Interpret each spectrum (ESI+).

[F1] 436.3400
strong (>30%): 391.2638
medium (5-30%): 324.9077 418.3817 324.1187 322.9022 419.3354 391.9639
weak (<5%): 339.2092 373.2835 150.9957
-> Ion formula probably C26H46NO4+. A better scan would help confirm this. Some main peaks are unassigned, so the spectrum may be mixed. It comes off at 47.3 min.

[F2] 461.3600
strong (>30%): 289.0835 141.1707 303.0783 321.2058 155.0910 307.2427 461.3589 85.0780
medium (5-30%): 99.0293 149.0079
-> Ion formula probably C29H49O4+. This ion alone may not settle the call. Some main peaks are unassigned, so the spectrum may be mixed. It comes off at 47.3 min.

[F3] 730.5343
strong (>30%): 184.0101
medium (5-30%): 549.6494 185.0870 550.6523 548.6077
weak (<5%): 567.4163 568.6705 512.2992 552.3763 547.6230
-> Ion formula probably C40H77NO8P+. A better scan would help confirm this. It comes off at 47.4 min.

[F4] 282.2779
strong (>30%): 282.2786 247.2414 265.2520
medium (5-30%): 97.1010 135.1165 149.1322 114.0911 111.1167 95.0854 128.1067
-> Tentatively the lipid FA 18:1 amide (C18H35NO, [M+H]+). Confidence 0.50. It comes off at 47.4 min.
Fragment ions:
95.0854 = C7H11+ (loss of C11H25NO)
97.1010 = C7H13+ (loss of C11H23NO)
111.1167 = C8H15+ (loss of C10H21NO)
114.0911 = C6H12NO+ (loss of C12H24)
128.1067 = C7H14NO+ (loss of C11H22)
135.1165 = C10H15+ (loss of C8H21NO)
149.1322 = C11H17+ (loss of C7H19NO)
247.2414 = C18H31+ (loss of H2O + NH3)
265.2520 = C18H33O+ (loss of NH3)
282.2786 = C18H36NO+ precursor

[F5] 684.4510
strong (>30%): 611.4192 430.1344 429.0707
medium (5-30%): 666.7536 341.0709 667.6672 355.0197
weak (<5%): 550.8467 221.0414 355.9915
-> Likely siloxane background ion. A better scan would help confirm this. Confidence 0.93. It comes off at 47.5 min.

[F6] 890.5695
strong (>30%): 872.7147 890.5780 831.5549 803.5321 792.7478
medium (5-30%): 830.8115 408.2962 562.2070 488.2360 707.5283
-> Ion formula probably C46H85NO13P+. This ion alone may not settle the call. It comes off at 47.6 min.

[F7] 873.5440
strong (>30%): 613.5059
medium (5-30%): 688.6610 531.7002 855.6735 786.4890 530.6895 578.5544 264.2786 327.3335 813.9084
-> Ion formula probably C46H82O13P+. A better scan would help confirm this. It comes off at 47.7 min.

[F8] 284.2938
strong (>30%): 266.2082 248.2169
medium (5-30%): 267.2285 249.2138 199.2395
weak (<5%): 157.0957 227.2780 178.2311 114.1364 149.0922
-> Ion formula probably C18H38NO+. Some main peaks are unassigned, so the spectrum may be mixed. It comes off at 47.8 min.

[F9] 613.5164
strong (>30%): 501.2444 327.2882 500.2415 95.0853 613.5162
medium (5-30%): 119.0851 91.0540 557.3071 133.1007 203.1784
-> Ion formula probably C40H69O4+. Confidence 0.80. It comes off at 47.8 min.
Fragment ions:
91.0540 = C7H7+
95.0853 = C7H11+
119.0851 = C9H11+
133.1007 = C10H13+
203.1784 = C15H23+
327.2882 = C20H39O3+
613.5162 = C40H69O4+ precursor

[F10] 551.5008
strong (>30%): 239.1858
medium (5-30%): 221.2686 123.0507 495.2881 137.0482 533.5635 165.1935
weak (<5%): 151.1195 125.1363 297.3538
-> Composition C35H67O4+; not identified further. A better scan would help confirm this. It comes off at 47.9 min.

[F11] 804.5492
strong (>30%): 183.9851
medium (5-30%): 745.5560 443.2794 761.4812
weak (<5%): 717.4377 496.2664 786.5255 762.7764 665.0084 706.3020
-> Ion formula probably C46H79NO8P+. A better scan would help confirm this. Some main peaks are unassigned, so the spectrum may be mixed. It comes off at 48.0 min.

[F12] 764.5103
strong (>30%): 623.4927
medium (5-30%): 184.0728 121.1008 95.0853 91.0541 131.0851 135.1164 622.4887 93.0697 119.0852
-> Mass differences fit C2H8NO4P to 623.4927. Small ions: 135.1164 C10H15+, 131.0851 C10H11+, 121.1008 C9H13+, 119.0852 C9H11+, 95.0853 C7H11+, 93.0697 C7H9+, 91.0541 C7H7+. It comes off at 48.0 min.

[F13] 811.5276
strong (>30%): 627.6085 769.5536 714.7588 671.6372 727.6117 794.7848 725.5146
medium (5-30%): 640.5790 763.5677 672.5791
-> Ion formula probably C44H77NO10P+. The selected precursor is its M+1 isotope peak. It comes off at 48.1 min.

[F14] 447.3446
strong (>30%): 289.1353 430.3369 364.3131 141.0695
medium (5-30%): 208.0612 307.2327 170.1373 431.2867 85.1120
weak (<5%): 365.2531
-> Ion formula probably C28H47O4+. A better scan would help confirm this. Some main peaks are unassigned, so the spectrum may be mixed. It comes off at 48.2 min.

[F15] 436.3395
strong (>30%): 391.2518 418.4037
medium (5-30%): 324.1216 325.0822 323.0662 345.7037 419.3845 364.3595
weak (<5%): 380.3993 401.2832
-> Ion formula probably C26H46NO4+. A better scan would help confirm this. Some main peaks are unassigned, so the spectrum may be mixed. It comes off at 48.2 min.

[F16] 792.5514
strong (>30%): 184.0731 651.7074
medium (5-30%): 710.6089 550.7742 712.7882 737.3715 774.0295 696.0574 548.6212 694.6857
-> Ion formula probably C45H79NO8P+. Class: Glycerophospholipids. Confidence 0.79. It comes off at 48.3 min.
Fragment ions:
184.0731 = C5H15NO4P+

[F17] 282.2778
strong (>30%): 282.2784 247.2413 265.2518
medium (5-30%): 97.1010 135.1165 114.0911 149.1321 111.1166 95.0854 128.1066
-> Tentatively the lipid FA 18:1 amide (C18H35NO, [M+H]+). Confidence 0.50. It comes off at 48.4 min.
Fragment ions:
95.0854 = C7H11+ (loss of C11H25NO)
97.1010 = C7H13+ (loss of C11H23NO)
111.1166 = C8H15+ (loss of C10H21NO)
114.0911 = C6H12NO+ (loss of C12H24)
128.1066 = C7H14NO+ (loss of C11H22)
135.1165 = C10H15+ (loss of C8H21NO)
149.1321 = C11H17+ (loss of C7H19NO)
247.2413 = C18H31+ (loss of H2O + NH3)
265.2518 = C18H33O+ (loss of NH3)
282.2784 = C18H36NO+ precursor

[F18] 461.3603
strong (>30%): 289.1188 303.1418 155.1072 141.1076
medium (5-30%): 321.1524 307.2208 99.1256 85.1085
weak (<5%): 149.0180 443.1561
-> Composition C29H49O4+; not identified further. A better scan would help confirm this. Some main peaks are unassigned, so the spectrum may be mixed. It comes off at 48.5 min.

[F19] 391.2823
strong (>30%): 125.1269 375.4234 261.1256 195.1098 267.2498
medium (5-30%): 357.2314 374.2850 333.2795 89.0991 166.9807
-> Ion C24H39O4+, likely [M+H]+ of C24H38O4; structure open. Some main peaks are unassigned, so the spectrum may be mixed. It comes off at 48.5 min.

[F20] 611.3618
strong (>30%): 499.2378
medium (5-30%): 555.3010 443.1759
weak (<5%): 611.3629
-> Ion formula probably C40H52O3P+. Class: Benzene and substituted derivatives. Confidence 0.66. It comes off at 48.5 min.
Fragment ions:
443.1759 = C28H28O3P+ (loss of C12H24)
499.2378 = C32H36O3P+ (loss of C8H16)
555.3010 = C36H44O3P+ (loss of C4H8)
611.3629 = C40H52O3P+ precursor
Chance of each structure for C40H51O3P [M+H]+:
CC(C)(C)c1ccc(OP(Oc2ccc(-c3ccccc3)cc2)Oc2ccc(C(C)(C)C)cc2C(C)(C)C)c(C(C)(C)C)c1 (in silico): 0.10
something else: 0.90

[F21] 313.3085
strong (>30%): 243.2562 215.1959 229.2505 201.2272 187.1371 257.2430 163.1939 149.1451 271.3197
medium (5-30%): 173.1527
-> Ion formula probably C20H41O2+. Some main peaks are unassigned, so the spectrum may be mixed. It comes off at 48.6 min.

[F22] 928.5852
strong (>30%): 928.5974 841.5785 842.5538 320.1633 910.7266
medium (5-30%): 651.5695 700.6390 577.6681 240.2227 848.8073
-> Ion formula probably C49H87NO13P+. This ion alone may not settle the call. It comes off at 48.6 min.

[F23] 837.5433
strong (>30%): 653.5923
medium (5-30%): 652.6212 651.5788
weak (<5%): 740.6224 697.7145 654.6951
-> Ion formula probably C46H79NO10P+. The selected precursor is its M+1 isotope peak. It comes off at 48.7 min.

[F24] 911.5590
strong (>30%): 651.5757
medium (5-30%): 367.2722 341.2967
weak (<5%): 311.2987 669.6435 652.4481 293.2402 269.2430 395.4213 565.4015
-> Composition C49H84O13P+; not identified further. A better scan would help confirm this. It comes off at 48.7 min.

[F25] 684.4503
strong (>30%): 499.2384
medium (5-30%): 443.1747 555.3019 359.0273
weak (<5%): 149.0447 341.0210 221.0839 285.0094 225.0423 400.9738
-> Likely siloxane background ion. A better scan would help confirm this. Confidence 0.93. It comes off at 48.7 min.

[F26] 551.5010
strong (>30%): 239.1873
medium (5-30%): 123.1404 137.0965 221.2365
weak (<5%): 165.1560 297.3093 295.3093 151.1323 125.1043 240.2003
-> Composition C35H67O4+; not identified further. A better scan would help confirm this. It comes off at 48.9 min.

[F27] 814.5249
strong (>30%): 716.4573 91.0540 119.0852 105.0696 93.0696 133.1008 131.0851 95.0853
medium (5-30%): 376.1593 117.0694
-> Ion formula probably C47H75NO8P+. The selected precursor is its M+2 isotope peak. Confidence 0.73. It comes off at 48.9 min.

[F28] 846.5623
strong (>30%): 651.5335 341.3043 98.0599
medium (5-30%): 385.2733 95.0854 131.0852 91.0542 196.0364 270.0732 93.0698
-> Small ions: 131.0852 C10H11+, 98.0599 C5H8NO+, 95.0854 C7H11+, 93.0698 C7H9+, 91.0542 C7H7+. It comes off at 48.9 min.

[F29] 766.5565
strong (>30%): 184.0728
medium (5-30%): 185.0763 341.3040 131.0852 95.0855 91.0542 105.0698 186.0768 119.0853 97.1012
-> Likely the lipid PC 32:0;O2 (C40H80NO10P, [M+H]+). Confidence 0.74. It comes off at 49.0 min.
Fragment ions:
91.0542 = C7H7+
95.0855 = C7H11+
97.1012 = C7H13+
105.0698 = C8H9+
119.0853 = C9H11+
131.0852 = C10H11+
184.0728 = C5H15NO4P+
341.3040 = C21H41O3+

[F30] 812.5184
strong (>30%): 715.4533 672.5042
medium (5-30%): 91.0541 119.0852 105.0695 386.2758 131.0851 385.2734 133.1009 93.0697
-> Composition C47H75NO8P+; not identified further. Class: Glycerophospholipids. Confidence 0.99. It comes off at 49.0 min.
Fragment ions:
91.0541 = C7H7+
93.0697 = C7H9+
105.0695 = C8H9+
119.0852 = C9H11+
131.0851 = C10H11+
133.1009 = C10H13+
385.2734 = C25H37O3+

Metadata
Source: Mus musculus
Acquired on: LTQ Orbitrap Velos
Preparation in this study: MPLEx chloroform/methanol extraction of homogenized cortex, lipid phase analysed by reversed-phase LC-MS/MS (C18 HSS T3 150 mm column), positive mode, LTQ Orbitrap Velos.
Run details: treatment: mock (PBS); strain: C57BL/6J; extract: MPLEx chloroform/methanol, lipid phase; material: brain cortex; time: 6 days; method: LC-MS/MS lipidomics, positive mode, C18 150 mm
Study: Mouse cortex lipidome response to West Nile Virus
